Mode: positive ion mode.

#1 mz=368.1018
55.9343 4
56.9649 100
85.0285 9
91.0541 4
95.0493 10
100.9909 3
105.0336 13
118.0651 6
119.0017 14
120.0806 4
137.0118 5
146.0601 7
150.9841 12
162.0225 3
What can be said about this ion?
By mass alone: 118.0651 C8H8N+, 95.0493 C6H7O+, 85.0285 C4H5O2+. No confident formula. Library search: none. Energy setting: 80.

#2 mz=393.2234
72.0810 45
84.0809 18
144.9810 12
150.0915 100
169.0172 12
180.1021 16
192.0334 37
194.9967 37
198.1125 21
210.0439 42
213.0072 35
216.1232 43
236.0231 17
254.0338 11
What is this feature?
By mass alone: 150.0915 C9H12NO+, 84.0809 C5H10N+, 72.0810 C4H10N+. Often a marker: 84.0809 (lysine or pipecolate immonium); isomers are possible. No confident formula. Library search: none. Energy setting: 50.

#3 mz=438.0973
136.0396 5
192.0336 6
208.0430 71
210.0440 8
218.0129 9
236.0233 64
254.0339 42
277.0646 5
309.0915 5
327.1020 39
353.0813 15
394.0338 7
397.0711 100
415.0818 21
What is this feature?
Formula candidates: C18H20N3O8S+ (85% of fragment height). Top candidate: [M+H]+ of C18H19N3O8S. If C18H20N3O8S+: peaks explained: 397.0711 C16H17N2O8S+, 394.0338 C15H12N3O8S+, 353.0813 C15H17N2O6S+, 309.0915 C14H17N2O4S+, 277.0646 C13H13N2O3S+, 254.0339 C7H12NO7S+, 236.0233 C7H10NO6S+, 218.0129 C7H8NO5S+, 210.0440 C6H12NO5S+, 208.0430 C10H10NO2S+, 192.0336 C6H10NO4S+, 136.0396 C7H6NO2+. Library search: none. Energy setting: 25.

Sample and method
Source given for the study: Homo sapiens
Data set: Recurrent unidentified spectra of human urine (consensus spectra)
